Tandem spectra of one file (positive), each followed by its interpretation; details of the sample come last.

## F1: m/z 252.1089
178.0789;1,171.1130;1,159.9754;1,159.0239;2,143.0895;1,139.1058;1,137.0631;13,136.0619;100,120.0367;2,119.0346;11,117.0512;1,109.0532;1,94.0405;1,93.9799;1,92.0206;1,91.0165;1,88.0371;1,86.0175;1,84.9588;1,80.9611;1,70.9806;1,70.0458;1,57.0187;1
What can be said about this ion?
Tentatively Deoxyadenosine, Nc1ncnc2c1ncn2C1CC(O)C(CO)O1 (C10H13N5O3, [M+H]+). It comes off at 0.6 min.
Assigned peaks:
  119.0346 C5H3N4+
  136.0619 C5H6N5+
Ranked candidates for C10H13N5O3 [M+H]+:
  Deoxyadenosine, Nc1ncnc2c1ncn2C1CC(O)C(CO)O1 (53%)
  5'-deoxyadenosine, CC1OC(n2cnc3c(N)ncnc32)C(O)C1O (5%)
  none of these (42%)

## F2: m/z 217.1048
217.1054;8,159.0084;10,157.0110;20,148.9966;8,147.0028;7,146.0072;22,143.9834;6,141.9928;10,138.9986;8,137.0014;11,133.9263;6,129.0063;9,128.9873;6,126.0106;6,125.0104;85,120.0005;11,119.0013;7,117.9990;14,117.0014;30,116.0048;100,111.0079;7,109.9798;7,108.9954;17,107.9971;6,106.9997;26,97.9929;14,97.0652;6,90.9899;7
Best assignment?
No formula scored well. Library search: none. It comes off at 0.7 min.

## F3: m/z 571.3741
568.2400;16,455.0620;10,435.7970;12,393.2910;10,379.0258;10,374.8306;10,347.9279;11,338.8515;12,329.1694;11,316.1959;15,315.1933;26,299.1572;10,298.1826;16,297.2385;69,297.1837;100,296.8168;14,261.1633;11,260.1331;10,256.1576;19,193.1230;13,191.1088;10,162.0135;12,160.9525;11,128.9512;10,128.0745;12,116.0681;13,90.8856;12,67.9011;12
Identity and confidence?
Composition C36H52NaO4+; not identified further. A better scan would help confirm this. It comes off at 5.0 min.

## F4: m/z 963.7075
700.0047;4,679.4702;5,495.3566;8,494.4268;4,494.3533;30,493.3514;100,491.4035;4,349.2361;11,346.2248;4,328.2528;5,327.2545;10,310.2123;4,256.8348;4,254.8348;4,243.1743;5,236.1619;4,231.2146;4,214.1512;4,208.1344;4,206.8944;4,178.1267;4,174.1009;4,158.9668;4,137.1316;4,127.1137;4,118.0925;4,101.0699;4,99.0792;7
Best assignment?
Composition C54H100NaO12+; not identified further. A better scan would help confirm this. It comes off at 9.9 min.
Assigned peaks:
  137.1316 C10H17+
  243.1743 C17H23O+
  327.2545 C19H35O4+
  491.4035 C29H56NaO4+

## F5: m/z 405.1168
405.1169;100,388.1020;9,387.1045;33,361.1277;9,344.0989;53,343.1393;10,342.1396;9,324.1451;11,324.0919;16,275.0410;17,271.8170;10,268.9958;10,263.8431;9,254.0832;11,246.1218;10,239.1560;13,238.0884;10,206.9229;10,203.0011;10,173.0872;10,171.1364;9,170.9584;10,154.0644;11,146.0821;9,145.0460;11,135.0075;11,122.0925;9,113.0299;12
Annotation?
Tentatively Tosufloxacin, NC1CCN(c2nc3c(cc2F)c(=O)c(C(=O)O)cn3-c2ccc(F)cc2F)C1 (C19H15F3N4O3, [M+H]+). Likely class: Diazanaphthalenes. It comes off at 4.9 min.
Assigned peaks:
  154.0644 C11H8N+
  173.0872 C8H11F2N2+
  203.0011 C5HF2N4O3+
  238.0884 C12H13FNO3+
  246.1218 C16H16F2+•
  324.0919 C18H13FN2O3+•
  344.0989 C18H13F3N3O+ (loss of CH3NO2)
  361.1277 C18H16F3N4O+ (loss of CO2)
  387.1045 C19H14F3N4O2+ (loss of H2O)
  405.1169 precursor
Ranked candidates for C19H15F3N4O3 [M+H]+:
  Tosufloxacin, NC1CCN(c2nc3c(cc2F)c(=O)c(C(=O)O)cn3-c2ccc(F)cc2F)C1 (58%)
  none of these (42%)

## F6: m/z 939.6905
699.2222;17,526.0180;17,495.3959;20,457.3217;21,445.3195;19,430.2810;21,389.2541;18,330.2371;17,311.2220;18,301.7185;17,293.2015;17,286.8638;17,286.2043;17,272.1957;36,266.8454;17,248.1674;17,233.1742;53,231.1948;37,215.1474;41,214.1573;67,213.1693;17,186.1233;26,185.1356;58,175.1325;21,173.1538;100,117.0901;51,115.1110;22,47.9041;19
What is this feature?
Small ions: 173.1538 C10H21O2+. No formula scored well. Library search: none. It comes off at 10.7 min.

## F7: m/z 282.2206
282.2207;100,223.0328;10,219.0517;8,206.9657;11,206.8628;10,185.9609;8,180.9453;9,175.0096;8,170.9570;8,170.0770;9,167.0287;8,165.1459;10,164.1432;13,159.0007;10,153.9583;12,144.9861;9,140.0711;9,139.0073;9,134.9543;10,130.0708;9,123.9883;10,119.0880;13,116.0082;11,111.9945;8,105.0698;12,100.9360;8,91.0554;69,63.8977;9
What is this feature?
Ion formula probably C20H28N+. It comes off at 5.0 min.

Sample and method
MS platform: maXis
Study design: A mixture of 137 standards at equimolar concentration was serially diluted 1:10 from 10 uM to 100 pM to build a calibration curve. Each sample was injected three times in positive mode, with blanks and solvent washes between runs.
Sample metadata: method: maXis, positive mode; run type: standard; dose: 1uM; material: 137 standards mixture
Title: 137 Standards maXis No Background Positive
